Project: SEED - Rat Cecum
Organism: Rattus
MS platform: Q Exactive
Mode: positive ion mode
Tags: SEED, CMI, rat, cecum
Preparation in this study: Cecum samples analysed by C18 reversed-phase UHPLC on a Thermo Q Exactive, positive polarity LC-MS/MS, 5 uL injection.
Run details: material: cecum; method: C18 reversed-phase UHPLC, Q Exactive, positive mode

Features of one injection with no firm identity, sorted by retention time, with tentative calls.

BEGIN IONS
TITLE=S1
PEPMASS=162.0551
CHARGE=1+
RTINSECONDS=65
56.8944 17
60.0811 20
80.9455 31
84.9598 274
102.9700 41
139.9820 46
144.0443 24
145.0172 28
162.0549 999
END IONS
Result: Ion formula C9H8NO2+; adduct and structure open.

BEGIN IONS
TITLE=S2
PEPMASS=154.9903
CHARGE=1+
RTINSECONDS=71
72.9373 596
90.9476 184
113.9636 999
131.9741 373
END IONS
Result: Likely inorganic or metal-containing ion. Estimated probability 0.80.

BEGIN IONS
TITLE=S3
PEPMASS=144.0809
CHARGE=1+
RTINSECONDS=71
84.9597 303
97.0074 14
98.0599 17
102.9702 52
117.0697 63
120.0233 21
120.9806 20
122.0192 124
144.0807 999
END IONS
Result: Likely inorganic or metal-containing ion. A better scan would help confirm this. Estimated probability 0.78.

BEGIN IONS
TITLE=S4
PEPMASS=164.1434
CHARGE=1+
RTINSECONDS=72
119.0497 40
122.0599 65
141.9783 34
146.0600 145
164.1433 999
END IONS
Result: Ion formula probably C11H18N+. A better scan would help confirm this.

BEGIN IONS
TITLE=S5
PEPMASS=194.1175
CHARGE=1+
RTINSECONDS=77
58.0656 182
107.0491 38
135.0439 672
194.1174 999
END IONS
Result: Tentatively (4-carboxyphenyl)methyl-trimethylazanium, C[N+](C)(C)Cc1ccc(C(=O)O)cc1 (C11H16NO2, [M]+). Estimated probability 0.58.
Chance of each structure for C11H16NO2 [M]+: (4-carboxyphenyl)methyl-trimethylazanium, C[N+](C)(C)Cc1ccc(C(=O)O)cc1: 58%; (3-carboxyphenyl)methyl-trimethylazanium, C[N+](C)(C)Cc1cccc(C(=O)O)c1: 6%; not listed: 36%
Peak formulas, by exact mass: m/z 58.0656 C3H8N+; m/z 107.0491 C7H7O+ (loss of C4H9NO); m/z 135.0439 C8H7O2+ (loss of C3H9N); m/z 194.1174 C11H16NO2+ (precursor)

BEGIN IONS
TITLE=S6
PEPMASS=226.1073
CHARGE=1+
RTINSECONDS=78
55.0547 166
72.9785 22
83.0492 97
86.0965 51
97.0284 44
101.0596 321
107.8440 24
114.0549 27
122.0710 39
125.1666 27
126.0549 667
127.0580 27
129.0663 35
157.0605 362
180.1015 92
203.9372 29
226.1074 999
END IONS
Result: Ion formula probably C11H16NO4+. Estimated probability 0.63.
Chance of each structure for C11H15NO4 [M+H]+: 5-(3-hydroxy-2-methyl-4-oxo-1-pyridinyl)pentanoic acid, Cc1c(O)c(=O)ccn1CCCCC(=O)O: 35%; not listed: 65%
Peak formulas, by exact mass: m/z 55.0547 C4H7+; m/z 83.0492 C5H7O+; m/z 86.0965 C5H12N+; m/z 97.0284 C5H5O2+; m/z 101.0596 C5H9O2+; m/z 126.0549 C6H8NO2+; m/z 180.1015 C10H14NO2+ (loss of CH2O2); m/z 226.1074 C11H16NO4+ (precursor)

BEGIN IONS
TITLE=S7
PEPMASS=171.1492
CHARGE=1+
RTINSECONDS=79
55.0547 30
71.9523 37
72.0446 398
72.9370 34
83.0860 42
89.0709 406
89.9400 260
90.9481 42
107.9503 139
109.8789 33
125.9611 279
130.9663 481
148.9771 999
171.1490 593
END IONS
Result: Ion formula probably C9H19N2O+. Some main peaks are unassigned, so the spectrum may be mixed.

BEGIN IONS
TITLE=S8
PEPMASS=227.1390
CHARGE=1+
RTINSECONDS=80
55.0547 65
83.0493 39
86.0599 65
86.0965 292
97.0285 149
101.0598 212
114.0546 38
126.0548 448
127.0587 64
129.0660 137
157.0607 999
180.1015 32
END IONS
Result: Tentatively pentobarbital, CCCC(C)C1(CC)C(=O)NC(=O)NC1=O (C11H18N2O3, [M+H]+). Estimated probability 0.61.
Chance of each structure for C11H18N2O3 [M+H]+: pentobarbital, CCCC(C)C1(CC)C(=O)NC(=O)NC1=O: 61%; Amobarbital, CCC1(CCC(C)C)C(=O)N=C(O)NC1=O: 14%; 5-ethyl-5-pentan-3-yl-1,3-diazinane-2,4,6-trione, CCC(CC)C1(CC)C(=O)NC(=O)NC1=O: 8%; not listed: 17%
Peak formulas, by exact mass: m/z 55.0547 C4H7+; m/z 86.0599 C4H8NO+; m/z 86.0965 C5H12N+; m/z 97.0285 C5H5O2+; m/z 101.0598 C5H9O2+; m/z 126.0548 C6H8NO2+; m/z 129.0660 C5H9N2O2+ (loss of C6H10O); m/z 157.0607 C6H9N2O3+ (loss of C5H10)
